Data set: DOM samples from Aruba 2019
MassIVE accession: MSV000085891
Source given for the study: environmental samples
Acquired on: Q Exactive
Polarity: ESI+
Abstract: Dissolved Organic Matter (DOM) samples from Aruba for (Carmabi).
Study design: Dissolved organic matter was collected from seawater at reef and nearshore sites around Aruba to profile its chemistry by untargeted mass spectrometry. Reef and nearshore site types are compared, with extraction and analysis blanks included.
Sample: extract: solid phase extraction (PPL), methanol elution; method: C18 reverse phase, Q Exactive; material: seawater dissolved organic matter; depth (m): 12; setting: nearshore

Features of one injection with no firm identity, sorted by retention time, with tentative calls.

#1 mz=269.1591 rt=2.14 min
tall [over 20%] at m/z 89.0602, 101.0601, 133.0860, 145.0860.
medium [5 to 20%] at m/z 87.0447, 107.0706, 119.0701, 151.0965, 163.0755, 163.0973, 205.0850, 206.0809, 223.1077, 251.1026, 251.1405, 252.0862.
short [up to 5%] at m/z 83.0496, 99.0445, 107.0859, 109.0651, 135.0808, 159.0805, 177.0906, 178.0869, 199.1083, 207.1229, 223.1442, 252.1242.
Candidate ion formulas, none certain: C11H25O7+, score 0.80. Top candidate: [M+H]+ of C11H24O7. Under C11H25O7+: assigned ions: 207.1229 C9H19O5+, 163.0973 C7H15O4+, 151.0965 C6H15O4+, 145.0860 C7H13O3+, 135.0808 C9H11O+, 133.0860 C6H13O3+, 119.0701 C5H11O3+, 107.0859 C8H11+, 107.0706 C4H11O3+, 101.0601 C5H9O2+, 99.0445 C5H7O2+, 89.0602 C4H9O2+, 87.0447 C4H7O2+.

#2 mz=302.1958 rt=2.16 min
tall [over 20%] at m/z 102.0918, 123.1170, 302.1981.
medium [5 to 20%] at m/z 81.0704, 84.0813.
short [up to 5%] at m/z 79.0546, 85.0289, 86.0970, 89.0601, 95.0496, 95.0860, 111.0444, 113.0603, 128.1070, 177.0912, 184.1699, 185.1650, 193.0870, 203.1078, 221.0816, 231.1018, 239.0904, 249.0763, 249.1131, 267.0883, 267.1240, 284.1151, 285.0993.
Tentatively CC1(C)CC(OC(=O)CCC(=O)O)CC(C)(C)N1CCO (C15H27NO5, [M+H]+).
Annotated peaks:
  302.1981 precursor
  123.1170 C9H15+
  102.0918 C5H12NO+
  84.0813 C5H10N+
  81.0704 C6H9+
Possible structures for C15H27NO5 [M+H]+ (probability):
  CC1(C)CC(OC(=O)CCC(=O)O)CC(C)(C)N1CCO 62%
  CC1(C)CC(O)CC(C)(C)N1CCOC(=O)CCC(=O)O 5%
  CCON1C(C)(C)CC(OC(=O)CCC(=O)O)CC1(C)C 4%
  CC(O)N1C(C)(C)CC(OC(=O)CCC(=O)O)CC1(C)C 3%
  something else 26%

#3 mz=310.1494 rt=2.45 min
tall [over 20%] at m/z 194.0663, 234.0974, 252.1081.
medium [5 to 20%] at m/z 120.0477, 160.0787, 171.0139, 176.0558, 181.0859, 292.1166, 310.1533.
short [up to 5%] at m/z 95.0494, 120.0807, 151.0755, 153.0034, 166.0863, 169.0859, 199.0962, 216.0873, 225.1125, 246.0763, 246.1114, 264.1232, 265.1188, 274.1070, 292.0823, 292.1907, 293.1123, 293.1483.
Candidate ion formulas, none certain: C12H24NO8+, score 0.81. Top candidate: [M+NH4]+ of C12H20O8. Under C12H24NO8+: main product ions: 252.1081 C9H18NO7+, 234.0974 C9H16NO6+, 194.0663 C6H12NO6+, 181.0859 C10H13O3+, 176.0558 C6H10NO5+, 171.0139 C3H7O8+.

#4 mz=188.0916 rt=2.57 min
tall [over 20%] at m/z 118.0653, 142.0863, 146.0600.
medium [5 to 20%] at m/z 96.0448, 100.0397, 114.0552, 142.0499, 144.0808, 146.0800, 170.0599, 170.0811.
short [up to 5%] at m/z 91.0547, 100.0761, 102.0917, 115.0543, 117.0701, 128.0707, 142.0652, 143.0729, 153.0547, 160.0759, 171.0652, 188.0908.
C8H14NO4+; most likely C8H13NO4 as [M+H]+. No structure assigned.

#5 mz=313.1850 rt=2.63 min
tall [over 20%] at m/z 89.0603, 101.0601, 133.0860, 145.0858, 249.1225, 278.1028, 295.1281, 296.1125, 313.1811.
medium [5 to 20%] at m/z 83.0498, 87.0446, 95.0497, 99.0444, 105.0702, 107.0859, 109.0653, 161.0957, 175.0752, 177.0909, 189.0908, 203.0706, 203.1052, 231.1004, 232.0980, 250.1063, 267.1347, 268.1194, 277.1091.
Small ions: 145.0858 C7H13O3+, 133.0860 C6H13O3+, 109.0653 C7H9O+, 107.0859 C8H11+, 105.0702 C8H9+, 101.0601 C5H9O2+, 99.0444 C5H7O2+, 95.0497 C6H7O+, 89.0603 C4H9O2+, 87.0446 C4H7O2+. Candidate ion formulas, none certain: C13H29O8+, score 0.32.

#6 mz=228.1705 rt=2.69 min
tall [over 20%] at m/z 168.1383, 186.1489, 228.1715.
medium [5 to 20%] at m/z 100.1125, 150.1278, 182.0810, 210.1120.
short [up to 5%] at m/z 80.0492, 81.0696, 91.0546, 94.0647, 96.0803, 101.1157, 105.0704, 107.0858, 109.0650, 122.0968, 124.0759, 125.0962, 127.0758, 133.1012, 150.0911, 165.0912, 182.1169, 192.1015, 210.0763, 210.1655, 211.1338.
Ion formula probably C11H22N3O2+.
Annotated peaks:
  228.1715 precursor
  186.1489 C10H20NO2+ (loss of CH2N2)
  168.1383 C10H18NO+ (loss of CH4N2O)
  150.1278 C10H16N+ (loss of CH6N2O2)
  107.0858 C8H11+
  100.1125 C6H14N+
  94.0647 C6H8N+

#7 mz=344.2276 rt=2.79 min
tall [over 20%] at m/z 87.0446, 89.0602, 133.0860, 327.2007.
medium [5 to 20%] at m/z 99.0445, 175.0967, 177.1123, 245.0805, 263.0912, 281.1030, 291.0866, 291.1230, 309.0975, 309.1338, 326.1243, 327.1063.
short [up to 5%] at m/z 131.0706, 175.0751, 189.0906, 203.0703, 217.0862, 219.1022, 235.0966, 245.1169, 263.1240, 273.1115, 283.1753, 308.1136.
Likely heptaethylene glycol, OCCOCCOCCOCCOCCOCCOCCO (C14H30O8, [M+NH4]+). Class: Organooxygen compounds.
Annotated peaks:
  327.2007 C14H31O8+ (loss of NH3)
  283.1753 C12H27O7+ from *OCCOCCOCCOCCOCCOCCO
  177.1123 C8H17O4+ from *CCOCCOCCOCCO
  175.0967 C8H15O4+
  133.0860 C6H13O3+ from *CCOCCOCCO
  99.0445 C5H7O2+
  89.0602 C4H9O2+ from *CCOCCO
  87.0446 C4H7O2+
Possible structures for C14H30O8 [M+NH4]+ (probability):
  heptaethylene glycol, OCCOCCOCCOCCOCCOCCOCCO 89%
  something else 11%

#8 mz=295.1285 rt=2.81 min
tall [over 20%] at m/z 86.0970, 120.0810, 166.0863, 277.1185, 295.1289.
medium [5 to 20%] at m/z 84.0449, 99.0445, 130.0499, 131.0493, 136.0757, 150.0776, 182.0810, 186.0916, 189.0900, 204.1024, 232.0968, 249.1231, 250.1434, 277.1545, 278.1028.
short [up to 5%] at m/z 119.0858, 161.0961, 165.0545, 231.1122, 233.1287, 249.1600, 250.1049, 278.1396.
Likely Glutamylphenylalanine, NC(CCC(=O)NC(Cc1ccccc1)C(=O)O)C(=O)O (C14H18N2O5, [M+H]+). Class: Carboxylic acids and derivatives.
Annotated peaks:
  295.1289 precursor
  278.1028 C14H16NO5+ (loss of NH3)
  277.1185 C14H17N2O4+ (loss of H2O)
  249.1231 C13H17N2O3+ (loss of CH2O2)
  232.0968 C13H14NO3+ (loss of CH5NO2)
  204.1024 C12H14NO2+ (loss of C2H5NO3)
  186.0916 C12H12NO+
  182.0810 C9H12NO3+
  166.0863 C9H12NO2+ from *NC(Cc1ccccc1)C(=O)O
  165.0545 C9H9O3+
  161.0961 C11H13O+
  136.0757 C8H10NO+
  131.0493 C9H7O+
  130.0499 C5H8NO3+ from *C(=O)CCC(N)C(=O)O
  120.0810 C8H10N+ phenylalanine immonium
  99.0445 C5H7O2+
  86.0970 C5H12N+
  84.0449 C4H6NO+
Possible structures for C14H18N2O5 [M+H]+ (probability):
  Glutamylphenylalanine, NC(CCC(=O)NC(Cc1ccccc1)C(=O)O)C(=O)O 79%
  something else 21%

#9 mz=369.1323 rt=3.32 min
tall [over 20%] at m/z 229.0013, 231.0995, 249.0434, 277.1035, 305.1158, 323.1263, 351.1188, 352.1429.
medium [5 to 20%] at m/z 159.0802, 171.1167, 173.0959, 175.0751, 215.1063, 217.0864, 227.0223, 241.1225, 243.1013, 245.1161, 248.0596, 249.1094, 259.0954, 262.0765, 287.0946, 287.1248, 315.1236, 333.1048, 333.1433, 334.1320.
Losses from the precursor: CH2O2 to 323.1263, CH2O2 + H2O to 305.1158. Small ions: 173.0959 C12H13O+, 171.1167 C13H15+, 159.0802 C11H11O+.

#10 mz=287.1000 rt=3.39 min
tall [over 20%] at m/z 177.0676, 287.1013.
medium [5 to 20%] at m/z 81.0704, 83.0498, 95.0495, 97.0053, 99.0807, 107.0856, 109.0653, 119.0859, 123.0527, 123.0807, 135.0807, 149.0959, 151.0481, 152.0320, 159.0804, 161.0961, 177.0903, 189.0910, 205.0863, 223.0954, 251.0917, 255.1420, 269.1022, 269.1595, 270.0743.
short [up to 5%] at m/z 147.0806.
C13H16N2NaO4+; most likely C13H16N2O4 as [M+Na]+. No structure assigned.
Annotated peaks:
  287.1013 precursor
  270.0743 C13H13NNaO4+ (loss of NH3)
  205.0863 C12H13O3+ (loss of CH3N2NaO)
  189.0910 C12H13O2+ (loss of CH3N2NaO2)
  177.0903 C11H13O2+
  161.0961 C11H13O+
  159.0804 C11H11O+
  152.0320 C5H7NNaO3+
  151.0481 C5H8N2NaO2+
  149.0959 C10H13O+
  147.0806 C10H11O+
  135.0807 C9H11O+
  123.0807 C8H11O+
  123.0527 C4H8N2NaO+
  119.0859 C9H11+
  109.0653 C7H9O+
  107.0856 C8H11+
  99.0807 C6H11O+
  95.0495 C6H7O+
  83.0498 C5H7O+
  81.0704 C6H9+
Possible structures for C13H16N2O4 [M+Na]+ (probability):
  Phenylacetylglutamine, NC(=O)CCC(NC(=O)Cc1ccccc1)C(=O)O 10%
  something else 90%

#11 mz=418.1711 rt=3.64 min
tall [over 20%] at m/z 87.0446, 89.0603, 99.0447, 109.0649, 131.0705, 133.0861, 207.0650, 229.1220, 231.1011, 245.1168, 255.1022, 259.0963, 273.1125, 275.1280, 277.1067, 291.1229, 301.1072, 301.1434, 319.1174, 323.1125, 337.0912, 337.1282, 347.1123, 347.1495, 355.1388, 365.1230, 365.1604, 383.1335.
C18H28NO10+; most likely C18H24O10 as [M+NH4]+. No structure assigned.
Annotated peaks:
  383.1335 C18H23O9+ (loss of H2O + NH3)
  365.1230 C18H21O8+ (loss of 2 H2O + NH3)
  355.1388 C17H23O8+ (loss of CH5NO2)
  347.1123 C18H19O7+ (loss of H9NO3)
  337.1282 C17H21O7+ (loss of CH7NO3)
  337.0912 C16H17O8+ (loss of C2H11NO2)
  323.1125 C16H19O7+ (loss of C2H9NO3)
  319.1174 C17H19O6+ (loss of CH9NO4)
  301.1072 C17H17O5+
  291.1229 C16H19O5+
  277.1067 C15H17O5+
  275.1280 C16H19O4+
  273.1125 C16H17O4+
  259.0963 C15H15O4+
  255.1022 C16H15O3+
  245.1168 C15H17O3+
  229.1220 C15H17O2+
  207.0650 C11H11O4+
  133.0861 C6H13O3+
  131.0705 C6H11O3+
  109.0649 C7H9O+
  99.0447 C5H7O2+
  89.0603 C4H9O2+
  87.0446 C4H7O2+

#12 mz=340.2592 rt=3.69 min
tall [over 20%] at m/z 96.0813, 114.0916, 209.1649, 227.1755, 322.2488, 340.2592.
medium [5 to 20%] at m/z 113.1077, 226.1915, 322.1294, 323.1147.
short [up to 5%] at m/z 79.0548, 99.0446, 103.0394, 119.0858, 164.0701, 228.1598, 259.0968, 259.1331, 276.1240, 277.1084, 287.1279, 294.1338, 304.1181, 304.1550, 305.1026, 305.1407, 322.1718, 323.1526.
Tentatively O=C1CCCCCNC(=O)CCCCCNC(=O)CCCCCN1 (C18H33N3O3, [M+H]+).
Annotated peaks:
  340.2592 precursor
  322.2488 C18H32N3O2+ (loss of H2O)
  227.1755 C12H23N2O2+
  226.1915 C12H24N3O+
  209.1649 C12H21N2O+
  114.0916 C6H12NO+
  113.1077 C6H13N2+
  99.0446 C5H7O2+
  96.0813 C6H10N+
Possible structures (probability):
  O=C1CCCCCNC(=O)CCCCCNC(=O)CCCCCN1 as [M+H]+ 68%
  6-[6-(6-aminohexanoylamino)hexanoylamino]hexanoic acid, NCCCCCC(=O)NCCCCCC(=O)NCCCCCC(=O)O as [M+H-H2O]+ 3%
  something else 29%

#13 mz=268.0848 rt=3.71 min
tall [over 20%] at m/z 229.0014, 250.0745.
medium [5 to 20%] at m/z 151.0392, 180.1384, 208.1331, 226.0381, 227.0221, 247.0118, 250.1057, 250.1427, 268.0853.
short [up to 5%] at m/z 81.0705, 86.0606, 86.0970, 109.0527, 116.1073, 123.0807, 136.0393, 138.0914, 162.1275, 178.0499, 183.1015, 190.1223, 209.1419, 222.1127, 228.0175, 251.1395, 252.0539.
Reads as metal adduct ion.

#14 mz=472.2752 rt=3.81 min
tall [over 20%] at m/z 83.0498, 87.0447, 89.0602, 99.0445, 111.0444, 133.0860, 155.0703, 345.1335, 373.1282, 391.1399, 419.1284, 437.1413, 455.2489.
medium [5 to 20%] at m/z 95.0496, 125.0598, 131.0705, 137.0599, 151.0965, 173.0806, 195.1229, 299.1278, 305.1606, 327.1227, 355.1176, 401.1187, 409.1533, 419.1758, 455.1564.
C20H42NO11+; most likely C20H38O11 as [M+NH4]+. No structure assigned.
Annotated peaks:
  455.2489 C20H39O11+ (loss of NH3)
  195.1229 C8H19O5+
  173.0806 C8H13O4+
  155.0703 C8H11O3+
  151.0965 C6H15O4+
  137.0599 C8H9O2+
  133.0860 C6H13O3+
  131.0705 C6H11O3+
  125.0598 C7H9O2+
  111.0444 C6H7O2+
  99.0445 C5H7O2+
  95.0496 C6H7O+
  89.0602 C4H9O2+
  87.0447 C4H7O2+
  83.0498 C5H7O+
Possible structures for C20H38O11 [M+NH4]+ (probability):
  OCCOCCOCCOCCOC1COC2C(OCCOCCOCCO)COC12 (in silico) 12%
  OCCOCCOCCOCCOC=COC=COCCOCCOCCOCCO (in silico) 3%
  something else 85%

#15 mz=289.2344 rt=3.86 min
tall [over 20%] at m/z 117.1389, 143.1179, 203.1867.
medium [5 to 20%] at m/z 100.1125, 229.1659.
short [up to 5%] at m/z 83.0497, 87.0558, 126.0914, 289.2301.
C12H29N6O2+; most likely C12H28N6O2 as [M+H]+. No structure assigned.
Annotated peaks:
  229.1659 C10H21N4O2+ (loss of C2H8N2)
  203.1867 C9H23N4O+ (loss of C3H6N2O)
  143.1179 C7H15N2O+
  117.1389 C6H17N2+
  100.1125 C6H14N+
  87.0558 C3H7N2O+
Possible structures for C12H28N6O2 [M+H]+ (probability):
  CN(C)NC(=O)NCCCCCCNC(=O)NN(C)C 42%
  NCCNC(=O)NCCCCCCNC(=O)NCCN 20%
  something else 38%

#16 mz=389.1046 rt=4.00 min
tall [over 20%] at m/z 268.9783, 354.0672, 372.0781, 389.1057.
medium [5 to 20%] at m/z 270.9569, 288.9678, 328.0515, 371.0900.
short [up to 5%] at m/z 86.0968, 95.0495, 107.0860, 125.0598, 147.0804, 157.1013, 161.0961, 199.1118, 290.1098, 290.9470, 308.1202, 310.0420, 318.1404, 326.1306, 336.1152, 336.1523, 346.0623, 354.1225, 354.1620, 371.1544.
Losses from the precursor: NH3 to 372.0781, H2O + NH3 to 354.0672. Candidate ion formulas, none certain: C14H22N4O5PS+, score 0.09; C15H22ClN4O4S+, score 0.08.

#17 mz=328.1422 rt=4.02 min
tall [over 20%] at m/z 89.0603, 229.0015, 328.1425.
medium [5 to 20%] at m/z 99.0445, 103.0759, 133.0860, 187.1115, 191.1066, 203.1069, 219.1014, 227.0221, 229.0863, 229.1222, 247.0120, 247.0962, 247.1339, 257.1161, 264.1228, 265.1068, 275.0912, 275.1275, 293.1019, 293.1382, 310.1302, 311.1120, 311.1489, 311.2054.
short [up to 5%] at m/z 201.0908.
Small ions: 133.0860 C6H13O3+, 103.0759 C5H11O2+, 99.0445 C5H7O2+, 89.0603 C4H9O2+.

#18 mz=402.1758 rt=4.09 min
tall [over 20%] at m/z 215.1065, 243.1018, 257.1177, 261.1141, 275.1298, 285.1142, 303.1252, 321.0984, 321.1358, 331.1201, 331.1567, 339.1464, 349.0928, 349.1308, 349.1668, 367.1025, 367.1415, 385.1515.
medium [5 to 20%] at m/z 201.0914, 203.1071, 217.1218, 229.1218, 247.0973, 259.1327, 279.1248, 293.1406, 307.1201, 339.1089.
Ion formula C18H28NO9+; adduct and structure open. A better scan would help confirm this.

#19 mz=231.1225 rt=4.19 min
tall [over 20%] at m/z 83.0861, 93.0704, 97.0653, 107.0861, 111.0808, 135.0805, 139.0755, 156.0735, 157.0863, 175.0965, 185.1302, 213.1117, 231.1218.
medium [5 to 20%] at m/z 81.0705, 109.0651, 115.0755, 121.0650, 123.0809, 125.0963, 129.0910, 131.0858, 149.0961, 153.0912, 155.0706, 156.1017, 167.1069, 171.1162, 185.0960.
A weak lead: MG 8:1;O2, C11H20O6, [M+H-H2O]+.
Annotated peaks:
  231.1218 precursor
  213.1117 C11H17O4+ (loss of H2O)
  175.0965 C8H15O4+ (loss of C3H4O)
  167.1069 C10H15O2+ (loss of CH2O2 + H2O)
  157.0863 C8H13O3+ (loss of C3H6O2)
  155.0706 C8H11O3+ (loss of C3H8O2)
  153.0912 C9H13O2+ (loss of C2H6O3)
  149.0961 C10H13O+ (loss of CH6O4)
  139.0755 C8H11O2+ (loss of C3H8O3)
  135.0805 C9H11O+ (loss of C2H8O4)
  131.0858 C10H11+
  129.0910 C7H13O2+
  125.0963 C8H13O+
  123.0809 C8H11O+
  121.0650 C8H9O+
  115.0755 C6H11O2+
  111.0808 C7H11O+
  109.0651 C7H9O+
  107.0861 C8H11+
  97.0653 C6H9O+
  93.0704 C7H9+
  83.0861 C6H11+
  81.0705 C6H9+
